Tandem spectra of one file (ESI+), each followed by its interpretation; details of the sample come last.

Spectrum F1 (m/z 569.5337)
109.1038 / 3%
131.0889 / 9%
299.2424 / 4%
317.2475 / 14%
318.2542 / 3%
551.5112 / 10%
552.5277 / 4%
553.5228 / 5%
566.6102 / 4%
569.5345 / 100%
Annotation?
Likely inorganic or metal-containing ion. A better scan would help confirm this. Confidence 0.78. Retention 8.5 min.

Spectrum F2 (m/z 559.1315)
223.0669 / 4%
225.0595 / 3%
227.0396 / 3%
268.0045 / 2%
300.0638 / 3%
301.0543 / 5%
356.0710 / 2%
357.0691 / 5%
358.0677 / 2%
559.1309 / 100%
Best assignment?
Likely siloxane background ion. A better scan would help confirm this. Confidence 0.93. Retention 8.5 min.

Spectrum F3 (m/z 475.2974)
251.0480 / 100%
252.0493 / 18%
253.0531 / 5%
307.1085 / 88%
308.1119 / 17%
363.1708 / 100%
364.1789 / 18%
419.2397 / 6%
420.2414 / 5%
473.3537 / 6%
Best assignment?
Ion C28H44O4P+, likely [M+H]+ of C28H43O4P; structure open. Confidence 0.90. Retention 8.5 min.
Peak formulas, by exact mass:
m/z 307.1085 C16H20O4P+
m/z 363.1708 C20H28O4P+
m/z 364.1789 C20H29O4P+•
Possible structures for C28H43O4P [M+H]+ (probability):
bis(2,4-ditert-butylphenyl) hydrogen phosphate, CC(C)(C)c1ccc(OP(=O)(O)Oc2ccc(C(C)(C)C)cc2C(C)(C)C)c(C(C)(C)C)c1 (0.30)
bis(2,6-ditert-butylphenyl) hydrogen phosphate, CC(C)(C)c1cccc(C(C)(C)C)c1OP(=O)(O)Oc1c(C(C)(C)C)cccc1C(C)(C)C (0.07)
CC(C)(C)CC(C)(C)c1ccc(OP(=O)(O)Oc2ccc(C(C)(C)CC(C)(C)C)cc2)cc1 (0.04)
bis(3,5-ditert-butylphenyl) hydrogen phosphate, CC(C)(C)c1cc(OP(=O)(O)Oc2cc(C(C)(C)C)cc(C(C)(C)C)c2)cc(C(C)(C)C)c1 (0.03)
none of these (0.56)

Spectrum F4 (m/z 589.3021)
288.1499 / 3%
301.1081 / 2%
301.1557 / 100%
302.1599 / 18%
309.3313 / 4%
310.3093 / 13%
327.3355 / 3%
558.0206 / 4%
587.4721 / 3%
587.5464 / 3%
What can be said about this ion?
Ion C33H41N4O6+, likely [M+H]+ of C33H40N4O6; structure open. Confidence 0.75. Retention 9.1 min.
Peak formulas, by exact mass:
m/z 301.1557 C17H21N2O3+
Possible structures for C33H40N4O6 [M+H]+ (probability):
CCC1=C(C)C(=Cc2[nH]c(Cc3[nH]c(C=C4NC(=O)C(CC)=C4C)c(C)c3CCC(=O)O)c(CCC(=O)O)c2C)NC1=O (0.25)
CCC1=C(C)C(=Cc2[nH]c(Cc3[nH]c(C=C4NC(=O)C(C)=C4CC)c(C)c3CCC(=O)O)c(CCC(=O)O)c2C)NC1=O (0.20)
CCC1=C(C)C(=O)N=C1Cc1[nH]c(Cc2[nH]c(CC3=NC(=O)C(C)=C3CC)c(C)c2CCC(=O)O)c(CCC(=O)O)c1C (0.06)
CCC1=C(C)C(=O)NC1=Cc1[nH]c(Cc2[nH]c(CC3=NC(=O)C(C)=C3CC)c(CCC(=O)O)c2C)c(C)c1CCC(=O)O (0.04)
none of these (0.45)

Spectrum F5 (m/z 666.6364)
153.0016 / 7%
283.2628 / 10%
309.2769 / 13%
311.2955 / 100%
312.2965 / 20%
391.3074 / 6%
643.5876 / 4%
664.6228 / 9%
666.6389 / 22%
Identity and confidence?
Ion formula probably C42H84NO4+. Confidence 0.64. Retention 9.1 min.
Peak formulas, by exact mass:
m/z 283.2628 C18H35O2+
m/z 311.2955 C20H39O2+
m/z 666.6389 C42H84NO4+ (precursor)
Possible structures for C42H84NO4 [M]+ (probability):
dimethylbis[2-(octadecanoyloxy)ethyl]azanium, CCCCCCCCCCCCCCCCCC(=O)OCC[N+](C)(C)CCOC(=O)CCCCCCCCCCCCCCCCC (0.30)
none of these (0.70)

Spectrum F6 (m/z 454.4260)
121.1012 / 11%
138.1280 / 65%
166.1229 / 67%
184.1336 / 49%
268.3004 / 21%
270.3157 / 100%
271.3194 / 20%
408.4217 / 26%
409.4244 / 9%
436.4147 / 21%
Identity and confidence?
[M+H]+ of C28H55NO3; a weak lead is 10-(octadecylamino)-10-oxodecanoic acid, CCCCCCCCCCCCCCCCCCNC(=O)CCCCCCCCC(=O)O or something close to it. Confidence 0.69. Retention 9.3 min.
Peak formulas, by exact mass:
m/z 121.1012 C9H13+
m/z 138.1280 C9H16N+
m/z 166.1229 C10H16NO+
m/z 184.1336 C10H18NO2+
m/z 268.3004 C18H38N+
m/z 270.3157 C18H40N+
m/z 408.4217 C27H54NO+
m/z 436.4147 C28H54NO2+
Possible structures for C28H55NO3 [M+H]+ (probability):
10-(octadecylamino)-10-oxodecanoic acid, CCCCCCCCCCCCCCCCCCNC(=O)CCCCCCCCC(=O)O (0.69)
none of these (0.31)

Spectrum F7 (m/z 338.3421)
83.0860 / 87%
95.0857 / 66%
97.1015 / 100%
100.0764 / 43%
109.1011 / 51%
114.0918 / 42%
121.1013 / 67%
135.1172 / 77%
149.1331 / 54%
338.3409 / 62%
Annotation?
Ion C22H44NO+, likely [M+H]+ of C22H43NO; structure open. Confidence 0.96. Retention 9.3 min.
Peak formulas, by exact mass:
m/z 83.0860 C6H11+
m/z 95.0857 C7H11+
m/z 97.1015 C7H13+
m/z 100.0764 C5H10NO+
m/z 109.1011 C8H13+
m/z 114.0918 C6H12NO+
m/z 121.1013 C9H13+
m/z 135.1172 C10H15+
m/z 149.1331 C11H17+
m/z 338.3409 C22H44NO+ (precursor)

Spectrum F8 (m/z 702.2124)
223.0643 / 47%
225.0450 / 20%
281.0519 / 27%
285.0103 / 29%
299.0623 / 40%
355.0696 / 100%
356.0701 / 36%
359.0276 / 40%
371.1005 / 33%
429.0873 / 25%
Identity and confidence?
No annotation. Retention 9.5 min.

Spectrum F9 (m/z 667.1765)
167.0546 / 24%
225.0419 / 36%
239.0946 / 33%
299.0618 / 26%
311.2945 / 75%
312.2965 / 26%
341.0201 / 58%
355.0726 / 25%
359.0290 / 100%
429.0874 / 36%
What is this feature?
Likely siloxane background ion. Confidence 0.95. Retention 9.5 min.

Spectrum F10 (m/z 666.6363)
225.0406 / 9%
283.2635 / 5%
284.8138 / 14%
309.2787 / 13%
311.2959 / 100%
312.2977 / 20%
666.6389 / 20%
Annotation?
Ion formula probably C42H84NO4+. Retention 9.7 min.

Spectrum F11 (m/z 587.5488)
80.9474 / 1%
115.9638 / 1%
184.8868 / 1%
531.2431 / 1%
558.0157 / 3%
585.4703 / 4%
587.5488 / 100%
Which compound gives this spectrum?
Ion formula C36H72N2NaO2+; adduct and structure open. This ion alone may not settle the call. Retention 10.0 min.

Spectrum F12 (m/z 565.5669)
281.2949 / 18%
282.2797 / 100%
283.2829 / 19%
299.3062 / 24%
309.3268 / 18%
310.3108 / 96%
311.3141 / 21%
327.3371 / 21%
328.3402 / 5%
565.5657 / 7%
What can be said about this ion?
Likely N-[2-(hexadecanoylamino)ethyl]octadecanamide, CCCCCCCCCCCCCCCCCC(=O)NCCNC(=O)CCCCCCCCCCCCCCC or a close isomer (C36H72N2O2, [M+H]+). Confidence 0.73. Retention 10.1 min.
Peak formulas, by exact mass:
m/z 281.2949 C18H37N2+
m/z 282.2797 C18H36NO+
m/z 299.3062 C18H39N2O+
m/z 309.3268 C20H41N2+
m/z 310.3108 C20H40NO+
m/z 327.3371 C20H43N2O+
m/z 565.5657 C36H73N2O2+ (precursor)
Possible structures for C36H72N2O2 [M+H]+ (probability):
N-[2-(hexadecanoylamino)ethyl]octadecanamide, CCCCCCCCCCCCCCCCCC(=O)NCCNC(=O)CCCCCCCCCCCCCCC (0.73)
none of these (0.27)

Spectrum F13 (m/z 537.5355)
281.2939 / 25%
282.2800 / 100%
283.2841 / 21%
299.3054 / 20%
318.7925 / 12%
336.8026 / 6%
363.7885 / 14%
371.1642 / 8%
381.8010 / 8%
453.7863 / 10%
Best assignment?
[M+H]+ of C34H68N2O2; a weak lead is N-[2-(hexadecanoylamino)ethyl]hexadecanamide, CCCCCCCCCCCCCCCC(=O)NCCNC(=O)CCCCCCCCCCCCCCC or something close to it. Confidence 0.63. Retention 10.1 min.
Peak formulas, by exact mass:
m/z 282.2800 C18H36NO+
m/z 299.3054 C18H39N2O+
Possible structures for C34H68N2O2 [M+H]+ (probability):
N-[2-(hexadecanoylamino)ethyl]hexadecanamide, CCCCCCCCCCCCCCCC(=O)NCCNC(=O)CCCCCCCCCCCCCCC (0.63)
none of these (0.37)

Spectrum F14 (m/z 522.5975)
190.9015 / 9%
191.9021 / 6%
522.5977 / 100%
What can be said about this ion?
Ion formula probably C36H76N+. A better scan would help confirm this. Retention 10.2 min.

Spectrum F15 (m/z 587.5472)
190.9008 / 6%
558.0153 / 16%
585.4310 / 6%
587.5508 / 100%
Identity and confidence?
Ion formula C36H72N2NaO2+; adduct and structure open. This ion alone may not settle the call. Retention 10.6 min.

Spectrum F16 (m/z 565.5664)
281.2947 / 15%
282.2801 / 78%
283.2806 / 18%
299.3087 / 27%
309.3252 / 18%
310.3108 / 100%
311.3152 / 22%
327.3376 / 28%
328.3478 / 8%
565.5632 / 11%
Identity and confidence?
Likely N-[2-(hexadecanoylamino)ethyl]octadecanamide, CCCCCCCCCCCCCCCCCC(=O)NCCNC(=O)CCCCCCCCCCCCCCC or a close isomer (C36H72N2O2, [M+H]+). Confidence 0.73. Retention 10.6 min.
Peak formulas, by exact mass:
m/z 281.2947 C18H37N2+
m/z 282.2801 C18H36NO+
m/z 310.3108 C20H40NO+
m/z 327.3376 C20H43N2O+
m/z 565.5632 C36H73N2O2+ (precursor)
Possible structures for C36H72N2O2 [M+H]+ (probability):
N-[2-(hexadecanoylamino)ethyl]octadecanamide, CCCCCCCCCCCCCCCCCC(=O)NCCNC(=O)CCCCCCCCCCCCCCC (0.73)
none of these (0.27)

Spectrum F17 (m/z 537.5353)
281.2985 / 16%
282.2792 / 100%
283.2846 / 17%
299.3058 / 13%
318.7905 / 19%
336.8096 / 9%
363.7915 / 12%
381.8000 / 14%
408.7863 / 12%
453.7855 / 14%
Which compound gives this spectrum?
[M+H]+ of C34H68N2O2; a weak lead is N-[2-(hexadecanoylamino)ethyl]hexadecanamide, CCCCCCCCCCCCCCCC(=O)NCCNC(=O)CCCCCCCCCCCCCCC or something close to it. Confidence 0.64. Retention 10.7 min.
Peak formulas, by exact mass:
m/z 282.2792 C18H36NO+
m/z 299.3058 C18H39N2O+
Possible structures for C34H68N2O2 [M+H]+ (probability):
N-[2-(hexadecanoylamino)ethyl]hexadecanamide, CCCCCCCCCCCCCCCC(=O)NCCNC(=O)CCCCCCCCCCCCCCC (0.64)
none of these (0.36)

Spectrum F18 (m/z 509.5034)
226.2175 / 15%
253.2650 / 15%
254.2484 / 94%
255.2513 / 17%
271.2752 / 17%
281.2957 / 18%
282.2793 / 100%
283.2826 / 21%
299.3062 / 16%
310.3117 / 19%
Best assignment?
[M+H]+ of C32H64N2O2; a weak lead is N-[2-(tetradecanoylamino)ethyl]hexadecanamide, CCCCCCCCCCCCCCCC(=O)NCCNC(=O)CCCCCCCCCCCCC or something close to it. Confidence 0.50. Retention 10.7 min.
Peak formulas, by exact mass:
m/z 226.2175 C14H28NO+
m/z 254.2484 C16H32NO+
m/z 271.2752 C16H35N2O+
m/z 281.2957 C18H37N2+
m/z 282.2793 C18H36NO+
m/z 299.3062 C18H39N2O+
m/z 310.3117 C20H40NO+
Possible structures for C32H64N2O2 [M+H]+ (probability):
N-[2-(tetradecanoylamino)ethyl]hexadecanamide, CCCCCCCCCCCCCCCC(=O)NCCNC(=O)CCCCCCCCCCCCC (0.50)
none of these (0.50)

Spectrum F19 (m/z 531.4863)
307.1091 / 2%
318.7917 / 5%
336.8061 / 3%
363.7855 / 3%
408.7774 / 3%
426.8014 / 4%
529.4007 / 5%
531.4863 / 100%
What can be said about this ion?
Ion formula C32H64N2NaO2+; adduct and structure open. This ion alone may not settle the call. Retention 10.7 min.

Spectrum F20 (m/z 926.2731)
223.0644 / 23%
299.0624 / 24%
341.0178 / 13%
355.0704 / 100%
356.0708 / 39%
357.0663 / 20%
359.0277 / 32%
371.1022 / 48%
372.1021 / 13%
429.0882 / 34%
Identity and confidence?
Likely siloxane background ion. Confidence 0.95. Retention 10.9 min.

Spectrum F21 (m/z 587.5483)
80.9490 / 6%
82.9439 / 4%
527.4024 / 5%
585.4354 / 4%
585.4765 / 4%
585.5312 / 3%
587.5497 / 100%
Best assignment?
Likely inorganic or metal-containing ion. A better scan would help confirm this. Confidence 0.78. Retention 11.1 min.

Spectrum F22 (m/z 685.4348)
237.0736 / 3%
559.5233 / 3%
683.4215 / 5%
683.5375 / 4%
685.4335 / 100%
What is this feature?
Ion formula C42H63NaO4P+; adduct and structure open. This ion alone may not settle the call. Retention 11.3 min.

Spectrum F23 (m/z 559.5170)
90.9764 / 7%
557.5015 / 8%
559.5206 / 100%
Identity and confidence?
Likely inorganic or metal-containing ion. A better scan would help confirm this. Confidence 0.78. Retention 11.3 min.

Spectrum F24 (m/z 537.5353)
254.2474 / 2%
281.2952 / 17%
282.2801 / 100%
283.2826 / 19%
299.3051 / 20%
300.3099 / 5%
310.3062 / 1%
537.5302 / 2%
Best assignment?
[M+H]+ of C34H68N2O2; a weak lead is N-[2-(hexadecanoylamino)ethyl]hexadecanamide, CCCCCCCCCCCCCCCC(=O)NCCNC(=O)CCCCCCCCCCCCCCC or something close to it. Confidence 0.68. Retention 11.5 min.
Peak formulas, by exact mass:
m/z 281.2952 C18H37N2+
m/z 282.2801 C18H36NO+
m/z 299.3051 C18H39N2O+
m/z 537.5302 C34H69N2O2+ (precursor)
Possible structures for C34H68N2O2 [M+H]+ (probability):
N-[2-(hexadecanoylamino)ethyl]hexadecanamide, CCCCCCCCCCCCCCCC(=O)NCCNC(=O)CCCCCCCCCCCCCCC (0.68)
none of these (0.32)

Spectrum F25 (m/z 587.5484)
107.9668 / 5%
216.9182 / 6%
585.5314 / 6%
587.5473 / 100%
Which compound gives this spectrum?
Likely inorganic or metal-containing ion. A better scan would help confirm this. Confidence 0.78. Retention 11.7 min.

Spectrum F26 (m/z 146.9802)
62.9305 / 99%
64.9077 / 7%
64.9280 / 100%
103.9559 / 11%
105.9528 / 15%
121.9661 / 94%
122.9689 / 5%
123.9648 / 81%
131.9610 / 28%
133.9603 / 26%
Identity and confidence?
Likely inorganic or metal-containing ion. Confidence 0.80. Retention 11.7 min.

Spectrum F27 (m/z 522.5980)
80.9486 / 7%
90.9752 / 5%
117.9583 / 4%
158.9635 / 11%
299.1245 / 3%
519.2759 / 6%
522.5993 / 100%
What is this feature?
Likely inorganic or metal-containing ion. Confidence 0.80. Retention 11.8 min.

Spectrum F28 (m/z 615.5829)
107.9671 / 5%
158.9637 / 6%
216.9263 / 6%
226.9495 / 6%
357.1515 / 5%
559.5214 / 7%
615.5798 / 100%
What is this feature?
Ion formula probably C38H76N2NaO2+. This ion alone may not settle the call. Retention 12.0 min.

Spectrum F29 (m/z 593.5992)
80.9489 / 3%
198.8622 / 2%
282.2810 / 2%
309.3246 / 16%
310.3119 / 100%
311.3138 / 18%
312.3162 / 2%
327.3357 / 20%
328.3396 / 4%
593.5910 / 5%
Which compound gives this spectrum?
Ion formula probably C38H77N2O2+. The call may need more than this one scan. Retention 12.1 min.

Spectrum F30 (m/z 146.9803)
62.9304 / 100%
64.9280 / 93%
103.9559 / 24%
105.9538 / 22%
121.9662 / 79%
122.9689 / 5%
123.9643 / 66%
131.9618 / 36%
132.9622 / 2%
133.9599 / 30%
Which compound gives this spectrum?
Likely inorganic or metal-containing ion. Confidence 0.80. Retention 12.2 min.

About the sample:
Organism or sample type: Acinonyx jubatus
MS platform: maXis
Extract: 50% methanol
Material: feces
Method: C18 UHPLC, maXis Q-TOF, positive mode
Treatment: diet transition phase 1
Study: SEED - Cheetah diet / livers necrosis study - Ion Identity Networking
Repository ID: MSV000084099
